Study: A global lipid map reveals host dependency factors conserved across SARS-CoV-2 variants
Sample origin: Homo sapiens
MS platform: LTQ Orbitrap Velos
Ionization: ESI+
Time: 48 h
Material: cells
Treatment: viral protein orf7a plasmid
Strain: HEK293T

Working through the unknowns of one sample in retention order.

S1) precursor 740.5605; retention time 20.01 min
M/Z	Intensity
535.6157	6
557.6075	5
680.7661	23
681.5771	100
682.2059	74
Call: Tentative composition C40H80NNaO7P+. A better scan would help confirm this. Some main peaks are unassigned, so the spectrum may be mixed.

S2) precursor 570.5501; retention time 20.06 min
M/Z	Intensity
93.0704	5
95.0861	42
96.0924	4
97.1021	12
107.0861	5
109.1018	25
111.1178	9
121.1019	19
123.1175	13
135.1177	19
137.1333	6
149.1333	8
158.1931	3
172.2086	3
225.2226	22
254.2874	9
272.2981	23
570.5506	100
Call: By mass alone: 149.1333 C11H17+, 137.1333 C10H17+, 135.1177 C10H15+, 123.1175 C9H15+, 121.1019 C9H13+, 111.1178 C8H15+, 109.1018 C8H13+, 107.0861 C8H11+, 97.1021 C7H13+, 95.0861 C7H11+, 93.0704 C7H9+.

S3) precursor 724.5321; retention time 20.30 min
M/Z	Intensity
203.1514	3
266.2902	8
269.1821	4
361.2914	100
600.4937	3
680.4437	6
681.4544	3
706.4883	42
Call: Tentative composition C41H75NO7P+. A better scan would help confirm this. Confidence 0.84.
Annotated peaks: 361.2914: C27H37+

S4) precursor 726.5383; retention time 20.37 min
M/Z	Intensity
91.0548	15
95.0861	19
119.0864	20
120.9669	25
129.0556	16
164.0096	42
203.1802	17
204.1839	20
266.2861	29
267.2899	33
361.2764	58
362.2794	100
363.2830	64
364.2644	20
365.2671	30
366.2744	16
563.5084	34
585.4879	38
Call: Tentative composition C41H75NO7P+. What was isolated is the M+2 isotope of that ion.

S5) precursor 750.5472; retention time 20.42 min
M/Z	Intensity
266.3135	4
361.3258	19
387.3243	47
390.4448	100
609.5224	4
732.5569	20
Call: Tentative composition C43H77NO7P+. Some main peaks are unassigned, so the spectrum may be mixed.

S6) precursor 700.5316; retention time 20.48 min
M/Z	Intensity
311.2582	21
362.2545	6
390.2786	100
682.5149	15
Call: Tentatively the lipid PE 34:1 (C39H76NO8P, [M+H-H2O]+). A better scan would help confirm this. Confidence 0.69.
Annotated peaks: 390.2786: C20H41NO4P+

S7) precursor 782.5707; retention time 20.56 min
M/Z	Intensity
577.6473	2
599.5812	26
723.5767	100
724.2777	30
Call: Tentative composition C42H82NNaO8P+.

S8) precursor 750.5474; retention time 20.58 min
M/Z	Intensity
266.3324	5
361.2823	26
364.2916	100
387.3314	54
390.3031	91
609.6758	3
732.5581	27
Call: Ion formula C43H77NO7P+; adduct and structure open. A better scan would help confirm this. Confidence 0.96.
Annotated peaks: 390.3031: C24H40NO3+

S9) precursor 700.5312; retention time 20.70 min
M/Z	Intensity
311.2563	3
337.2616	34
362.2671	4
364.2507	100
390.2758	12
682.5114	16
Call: Ion formula C39H75NO7P+; adduct and structure open. A better scan would help confirm this. Confidence 0.97.
Annotated peaks: 364.2507: C21H34NO4+

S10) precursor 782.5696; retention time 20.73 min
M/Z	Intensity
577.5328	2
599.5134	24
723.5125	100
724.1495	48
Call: Ion formula C42H82NNaO8P+; adduct and structure open. A better scan would help confirm this.

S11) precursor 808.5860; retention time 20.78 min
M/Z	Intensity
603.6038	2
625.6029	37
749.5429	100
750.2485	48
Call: Ion formula C44H84NNaO8P+; adduct and structure open. A better scan would help confirm this.

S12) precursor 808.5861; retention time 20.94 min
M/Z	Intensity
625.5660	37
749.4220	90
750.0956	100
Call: Tentative composition C44H84NNaO8P+. A better scan would help confirm this. Some main peaks are unassigned, so the spectrum may be mixed.

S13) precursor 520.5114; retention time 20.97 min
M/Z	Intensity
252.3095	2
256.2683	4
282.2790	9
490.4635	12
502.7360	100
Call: Tentative composition C34H66NO2+. A better scan would help confirm this. Some main peaks are unassigned, so the spectrum may be mixed.

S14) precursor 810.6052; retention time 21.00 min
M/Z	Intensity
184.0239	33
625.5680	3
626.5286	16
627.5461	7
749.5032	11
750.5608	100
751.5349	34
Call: Tentative composition C46H85NO8P+. A better scan would help confirm this. Confidence 0.83.
Annotated peaks: 750.5608: C44H79O7P+•

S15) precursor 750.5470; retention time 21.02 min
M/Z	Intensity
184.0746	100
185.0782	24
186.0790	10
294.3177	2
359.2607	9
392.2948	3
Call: Tentative composition C43H77NO7P+. Confidence 0.82.
Annotated peaks: 184.0746: C5H15NO4P+; 359.2607: C23H35O3+

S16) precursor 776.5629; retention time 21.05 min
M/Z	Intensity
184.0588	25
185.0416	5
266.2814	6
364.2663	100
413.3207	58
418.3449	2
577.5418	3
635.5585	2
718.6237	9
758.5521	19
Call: Tentatively the lipid PE 40:5 (C45H80NO8P, [M+H-H2O]+). Confidence 0.53.
Annotated peaks: 364.2663: C25H34NO+; 413.3207: C24H46O3P+; 758.5521: C45H77NO6P+ (loss of H2O)

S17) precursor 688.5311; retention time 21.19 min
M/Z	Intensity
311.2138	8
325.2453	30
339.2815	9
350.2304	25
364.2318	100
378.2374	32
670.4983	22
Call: Tentative composition C38H75NO7P+. A better scan would help confirm this.

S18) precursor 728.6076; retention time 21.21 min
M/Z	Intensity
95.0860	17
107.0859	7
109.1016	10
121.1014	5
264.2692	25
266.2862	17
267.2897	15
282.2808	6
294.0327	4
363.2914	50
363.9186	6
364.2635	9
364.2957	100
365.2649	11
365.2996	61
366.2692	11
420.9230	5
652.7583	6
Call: Tentative composition C42H82NO8+.

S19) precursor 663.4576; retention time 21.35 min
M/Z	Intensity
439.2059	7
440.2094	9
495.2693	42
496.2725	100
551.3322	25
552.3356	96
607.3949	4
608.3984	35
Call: [M+H]+ of C42H63O4P, probably Tris(2,4-di-tert-butylphenyl)phosphate, CC(C)(C)c1ccc(OP(=O)(Oc2ccc(C(C)(C)C)cc2C(C)(C)C)Oc2ccc(C(C)(C)C)cc2C(C)(C)C)c(C(C)(C)C)c1.

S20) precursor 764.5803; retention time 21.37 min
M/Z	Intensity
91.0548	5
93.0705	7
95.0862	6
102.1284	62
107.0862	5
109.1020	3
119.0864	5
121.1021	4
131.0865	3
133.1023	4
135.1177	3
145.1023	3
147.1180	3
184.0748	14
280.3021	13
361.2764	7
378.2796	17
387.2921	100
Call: By mass alone: 107.0862 C8H11+, 102.1284 C6H16N+, 95.0862 C7H11+, 93.0705 C7H9+.

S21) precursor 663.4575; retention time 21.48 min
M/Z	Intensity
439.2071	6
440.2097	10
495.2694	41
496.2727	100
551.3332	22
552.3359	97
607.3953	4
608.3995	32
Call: [M+H]+ of C42H63O4P, probably Tris(2,4-di-tert-butylphenyl)phosphate, CC(C)(C)c1ccc(OP(=O)(Oc2ccc(C(C)(C)C)cc2C(C)(C)C)Oc2ccc(C(C)(C)C)cc2C(C)(C)C)c(C(C)(C)C)c1.

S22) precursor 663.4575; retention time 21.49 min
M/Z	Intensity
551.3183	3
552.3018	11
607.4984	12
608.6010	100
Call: Ion formula C42H64O4P+; adduct and structure open. A better scan would help confirm this. Some main peaks are unassigned, so the spectrum may be mixed.

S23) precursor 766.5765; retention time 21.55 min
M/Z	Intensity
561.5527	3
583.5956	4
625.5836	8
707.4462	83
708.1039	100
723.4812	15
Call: Tentative composition C44H81NO7P+. A better scan would help confirm this. Some main peaks are unassigned, so the spectrum may be mixed.

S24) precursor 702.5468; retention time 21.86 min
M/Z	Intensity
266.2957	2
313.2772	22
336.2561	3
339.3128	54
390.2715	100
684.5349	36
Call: Tentative composition C39H77NO7P+. A better scan would help confirm this.

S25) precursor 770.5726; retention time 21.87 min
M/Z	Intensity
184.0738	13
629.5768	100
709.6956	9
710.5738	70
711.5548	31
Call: Tentative composition C43H81NO8P+.
